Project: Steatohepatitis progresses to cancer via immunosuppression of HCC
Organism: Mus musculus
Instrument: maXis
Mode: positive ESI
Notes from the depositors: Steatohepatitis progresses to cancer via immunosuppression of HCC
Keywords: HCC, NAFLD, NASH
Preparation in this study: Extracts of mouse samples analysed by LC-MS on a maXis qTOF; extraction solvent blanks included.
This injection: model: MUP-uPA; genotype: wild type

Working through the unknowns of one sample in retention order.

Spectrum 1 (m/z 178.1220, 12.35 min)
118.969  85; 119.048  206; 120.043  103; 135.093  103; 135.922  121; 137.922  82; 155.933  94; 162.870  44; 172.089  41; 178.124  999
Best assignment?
Ion C11H16NO+, likely [M+H]+ of C11H15NO; structure open.

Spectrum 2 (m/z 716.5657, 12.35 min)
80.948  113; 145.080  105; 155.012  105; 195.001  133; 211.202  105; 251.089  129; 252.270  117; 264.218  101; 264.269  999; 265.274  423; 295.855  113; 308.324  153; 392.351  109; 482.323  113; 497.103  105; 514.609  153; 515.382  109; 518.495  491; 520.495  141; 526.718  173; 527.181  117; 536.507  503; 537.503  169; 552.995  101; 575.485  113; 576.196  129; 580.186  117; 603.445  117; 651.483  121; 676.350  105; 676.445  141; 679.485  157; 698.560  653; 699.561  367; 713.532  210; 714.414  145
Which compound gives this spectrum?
Likely the lipid HexCer 34:1;O3 (C40H77NO9, [M+H]+).

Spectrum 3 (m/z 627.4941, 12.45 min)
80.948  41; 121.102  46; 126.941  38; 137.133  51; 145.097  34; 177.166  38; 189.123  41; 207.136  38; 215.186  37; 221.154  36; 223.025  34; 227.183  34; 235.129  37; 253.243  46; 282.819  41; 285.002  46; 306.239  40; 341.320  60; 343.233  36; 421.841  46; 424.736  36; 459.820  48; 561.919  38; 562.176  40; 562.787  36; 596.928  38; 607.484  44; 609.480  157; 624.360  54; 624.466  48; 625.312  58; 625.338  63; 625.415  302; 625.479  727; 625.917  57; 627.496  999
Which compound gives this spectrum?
Tentative composition C40H67O5+. This scan alone may not settle the call.

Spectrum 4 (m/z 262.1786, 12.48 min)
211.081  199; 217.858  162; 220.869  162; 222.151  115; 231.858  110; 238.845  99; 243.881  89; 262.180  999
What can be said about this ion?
Tentative composition C16H24NO2+. This scan alone may not settle the call.

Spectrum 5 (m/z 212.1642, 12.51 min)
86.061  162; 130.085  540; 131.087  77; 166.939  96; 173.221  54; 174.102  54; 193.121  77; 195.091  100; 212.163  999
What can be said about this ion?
Ranked ion formulas (unconfirmed): C12H22NO2+, score 0.12. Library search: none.

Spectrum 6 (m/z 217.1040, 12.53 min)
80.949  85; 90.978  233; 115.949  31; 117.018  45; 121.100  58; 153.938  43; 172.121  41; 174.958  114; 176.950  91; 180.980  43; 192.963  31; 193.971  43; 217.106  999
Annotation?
Reads as inorganic or metal-containing ion. This scan alone may not settle the call.

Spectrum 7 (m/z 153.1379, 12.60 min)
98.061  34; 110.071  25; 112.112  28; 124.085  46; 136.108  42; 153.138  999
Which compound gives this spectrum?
Tentative composition C9H17N2+.

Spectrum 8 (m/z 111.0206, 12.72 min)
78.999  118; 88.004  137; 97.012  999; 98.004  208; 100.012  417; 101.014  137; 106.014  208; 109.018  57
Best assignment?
Tentative composition C2H8O3P+. This scan alone may not settle the call. Much of the strong signal is not assigned to this ion.
